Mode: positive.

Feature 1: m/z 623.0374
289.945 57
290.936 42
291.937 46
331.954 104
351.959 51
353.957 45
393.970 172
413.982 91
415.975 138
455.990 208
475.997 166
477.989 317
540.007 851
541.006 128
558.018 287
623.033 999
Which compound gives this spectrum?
Reads as inorganic or metal-containing ion. This scan alone may not settle the call. Confidence 0.71. RT = 1 s

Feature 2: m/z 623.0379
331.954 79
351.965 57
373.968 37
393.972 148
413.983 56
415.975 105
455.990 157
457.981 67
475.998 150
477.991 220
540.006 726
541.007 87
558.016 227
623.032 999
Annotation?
Reads as inorganic or metal-containing ion. This scan alone may not settle the call. Confidence 0.72. RT = 3 s

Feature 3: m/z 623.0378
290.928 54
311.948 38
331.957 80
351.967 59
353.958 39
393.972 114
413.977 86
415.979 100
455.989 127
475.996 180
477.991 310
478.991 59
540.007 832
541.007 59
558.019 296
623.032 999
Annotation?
Reads as inorganic or metal-containing ion. This scan alone may not settle the call. Confidence 0.70. RT = 37 s

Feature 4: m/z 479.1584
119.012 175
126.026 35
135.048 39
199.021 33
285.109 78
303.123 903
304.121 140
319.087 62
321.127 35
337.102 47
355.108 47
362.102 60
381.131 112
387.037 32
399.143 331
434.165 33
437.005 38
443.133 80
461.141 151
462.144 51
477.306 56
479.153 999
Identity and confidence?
Ion formula probably C21H28NaO11+. Confidence 0.68. RT = 264 s.
Peak assignments: 399.143 = C20H24NaO7+ | 461.141 = C21H26NaO10+ | 479.153 = precursor

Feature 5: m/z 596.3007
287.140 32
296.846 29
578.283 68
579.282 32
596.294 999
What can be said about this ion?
Ion formula C29H51KNO7S+; adduct and structure open. Another ion of the same compound would help confirm this. RT = 298 s

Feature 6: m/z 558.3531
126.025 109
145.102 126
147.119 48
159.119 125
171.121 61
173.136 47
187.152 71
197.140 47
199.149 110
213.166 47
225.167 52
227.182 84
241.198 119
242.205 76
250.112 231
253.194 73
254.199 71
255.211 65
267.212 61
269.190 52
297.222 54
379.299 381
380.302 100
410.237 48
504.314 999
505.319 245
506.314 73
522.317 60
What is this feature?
[M+H]+ of C29H51NO7S; a weak lead is CC(CCCC(C)C1CCC2C3C(O)CC4CC(O)CCC4(C)C3CC(O)C12C)C(=O)NCCS(=O)(=O)O or something close to it. Confidence 0.51. RT = 300 s.
Chance of each structure for C29H51NO7S [M+H]+: CC(CCCC(C)C1CCC2C3C(O)CC4CC(O)CCC4(C)C3CC(O)C12C)C(=O)NCCS(=O)(=O)O 0.27 | CC(CCCC(C)C1C(O)CC2C3C(O)CC4CC(O)CCC4(C)C3CCC21C)C(=O)NCCS(=O)(=O)O (in silico) 0.06 | CC(CCCC(C)C1CCC2C3C(O)CC4CC(O)CC(O)C4(C)C3CCC12C)C(=O)NCCS(=O)(=O)O 0.05 | none of these 0.62
Peak assignments: 145.102 = C11H13+ | 147.119 = C8H19S+ | 159.119 = C9H19S+ | 171.121 = C10H19S+ | 173.136 = C10H21S+ | 187.152 = C11H23S+ | 225.167 = C14H25S+ | 241.198 = C15H29S+ | 250.112 = C10H20NO4S+ | 253.194 = C19H25+ | 410.237 = C22H36NO4S+ | 504.314 = C29H46NO4S+ | 506.314 = C25H48NO7S+

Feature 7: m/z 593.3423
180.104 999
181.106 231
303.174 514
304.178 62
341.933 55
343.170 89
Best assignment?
Tentatively Urobilinogen, CCC1=C(C)C(Cc2[nH]c(Cc3[nH]c(CC4NC(=O)C(C)=C4CC)c(C)c3CCC(=O)O)c(CCC(=O)O)c2C)NC1=O (C33H44N4O6, [M+H]+). Confidence 0.64. RT = 321 s.
Chance of each structure for C33H44N4O6 [M+H]+: Urobilinogen, CCC1=C(C)C(Cc2[nH]c(Cc3[nH]c(CC4NC(=O)C(C)=C4CC)c(C)c3CCC(=O)O)c(CCC(=O)O)c2C)NC1=O 0.64 | CCC1=C(C)C(Cc2[nH]c(Cc3[nH]c(CC4NC(=O)C(CC)=C4C)c(C)c3CCC(=O)O)c(CCC(=O)O)c2C)NC1=O 0.06 | none of these 0.30
Peak assignments: 180.104 = C10H14NO2+ | 303.174 = C22H23O+ | 343.170 = C24H23O2+

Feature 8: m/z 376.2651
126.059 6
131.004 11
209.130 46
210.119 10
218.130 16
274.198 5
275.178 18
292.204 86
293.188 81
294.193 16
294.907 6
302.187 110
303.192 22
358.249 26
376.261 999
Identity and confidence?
[M+H]+ of C21H33N3O3, probably CC(C)(C)C(=O)Nc1cc(NC(=O)C(C)(C)C)cc(NC(=O)C(C)(C)C)c1. Confidence 0.75. RT = 334 s.
Chance of each structure for C21H33N3O3 [M+H]+: CC(C)(C)C(=O)Nc1cc(NC(=O)C(C)(C)C)cc(NC(=O)C(C)(C)C)c1 0.75 | none of these 0.25
Peak assignments: 209.130 = C11H17N2O2+ | 218.130 = C12H16N3O+ | 275.178 = C16H23N2O2+ (*c1cc(NC(=O)C(C)(C)C)cc(NC(=O)C(C)(C)C)c1) | 302.187 = C17H24N3O2+ | 358.249 = C21H32N3O2+ | 376.261 = precursor

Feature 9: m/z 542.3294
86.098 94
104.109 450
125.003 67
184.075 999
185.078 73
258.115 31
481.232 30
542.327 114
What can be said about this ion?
Likely the lipid LPC 20:5 (C28H48NO7P, [M+H]+). Confidence 0.83. RT = 360 s

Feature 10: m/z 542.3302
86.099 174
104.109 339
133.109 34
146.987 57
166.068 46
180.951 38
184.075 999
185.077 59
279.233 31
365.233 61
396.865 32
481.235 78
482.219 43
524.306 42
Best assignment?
Likely the lipid LPC 20:5 (C28H48NO7P, [M+H]+). Confidence 0.81. RT = 361 s.
Peak assignments: 104.109 = C5H14NO+

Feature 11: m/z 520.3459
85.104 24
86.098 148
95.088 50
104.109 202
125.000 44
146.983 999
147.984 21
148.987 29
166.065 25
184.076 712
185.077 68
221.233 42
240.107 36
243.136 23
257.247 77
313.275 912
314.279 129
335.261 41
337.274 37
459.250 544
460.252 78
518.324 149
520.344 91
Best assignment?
Likely formula C26H50NO7P ([M+H]+, ion C26H51NO7P+). This scan alone may not settle the call. Confidence 0.72. RT = 381 s.
Peak assignments: 86.098 = C5H12N+ | 125.000 = C2H6O4P+ | 146.983 = C4H4O4P+ | 257.247 = C16H33O2+ | 313.275 = C19H37O3+ | 520.344 = precursor

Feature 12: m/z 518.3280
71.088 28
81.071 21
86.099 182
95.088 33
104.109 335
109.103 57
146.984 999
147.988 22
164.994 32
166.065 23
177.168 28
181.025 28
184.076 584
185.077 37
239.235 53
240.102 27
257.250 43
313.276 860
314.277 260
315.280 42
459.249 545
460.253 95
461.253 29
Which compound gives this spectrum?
Likely the lipid LPC 16:0 (C24H50NO7P, [M+Na]+). Confidence 0.70. RT = 382 s.
Peak assignments: 104.109 = C5H14NO+ | 146.984 = C4H4O4P+ | 239.235 = C16H31O+ | 257.250 = C16H33O2+ | 459.249 = C21H41NaO7P+

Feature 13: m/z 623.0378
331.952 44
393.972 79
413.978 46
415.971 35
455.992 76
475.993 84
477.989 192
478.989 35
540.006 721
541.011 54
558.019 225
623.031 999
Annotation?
Reads as inorganic or metal-containing ion. This scan alone may not settle the call. Confidence 0.73. RT = 382 s

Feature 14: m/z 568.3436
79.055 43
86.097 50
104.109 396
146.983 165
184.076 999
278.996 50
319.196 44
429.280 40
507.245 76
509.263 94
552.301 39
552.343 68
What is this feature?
Likely the lipid LPC 22:6 (C30H50NO7P, [M+H]+). Confidence 0.81. RT = 385 s.
Peak assignments: 79.055 = C6H7+ | 86.097 = C5H12N+ | 146.983 = C4H4O4P+ | 509.263 = C27H42O7P+

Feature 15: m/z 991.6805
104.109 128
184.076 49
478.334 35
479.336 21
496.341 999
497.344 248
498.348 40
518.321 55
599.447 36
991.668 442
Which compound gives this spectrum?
Ion formula probably C48H101N2O14P2+. Confidence 0.82. RT = 389 s

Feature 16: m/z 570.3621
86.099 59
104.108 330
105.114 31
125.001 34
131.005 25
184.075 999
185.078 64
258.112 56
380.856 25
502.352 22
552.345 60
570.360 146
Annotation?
Ion formula probably C30H53NO7P+. This scan alone may not settle the call. Confidence 0.70. RT = 394 s.
Peak assignments: 104.108 = C5H14NO+ | 552.345 = C30H51NO6P+ | 570.360 = precursor

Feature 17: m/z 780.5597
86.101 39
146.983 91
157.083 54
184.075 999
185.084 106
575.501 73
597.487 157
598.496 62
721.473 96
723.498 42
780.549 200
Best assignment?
Ion formula probably C42H80NNaO8P+. Likely class: Glycerophospholipids. Confidence 0.62. RT = 395 s.
Peak assignments: 157.083 = C6H14NaO3+ | 721.473 = C39H71NaO8P+ | 723.498 = C39H73NaO8P+ | 780.549 = precursor

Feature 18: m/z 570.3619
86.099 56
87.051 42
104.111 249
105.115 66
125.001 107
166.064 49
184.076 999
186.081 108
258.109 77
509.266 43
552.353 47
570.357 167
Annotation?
Ion formula probably C30H53NO7P+. This scan alone may not settle the call. Confidence 0.70. RT = 396 s.
Peak assignments: 125.001 = C2H6O4P+ | 258.109 = C8H21NO6P+ | 570.357 = precursor

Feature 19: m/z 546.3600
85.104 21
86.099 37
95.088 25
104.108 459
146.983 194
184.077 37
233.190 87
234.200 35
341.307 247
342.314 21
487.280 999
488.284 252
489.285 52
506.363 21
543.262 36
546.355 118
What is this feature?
Ion formula probably C28H53NO7P+. This scan alone may not settle the call. Confidence 0.71. RT = 423 s.
Peak assignments: 104.108 = C5H14NO+ | 146.983 = C4H4O4P+ | 233.190 = C16H25O+ | 487.280 = C25H44O7P+ | 546.355 = precursor

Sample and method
Organism or sample type: Homo sapiens
MS platform: maXis
Clinical group: inflammatory bowel disease
Material: blood serum
Data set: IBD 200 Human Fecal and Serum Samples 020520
Tags: human, fecal, IBD
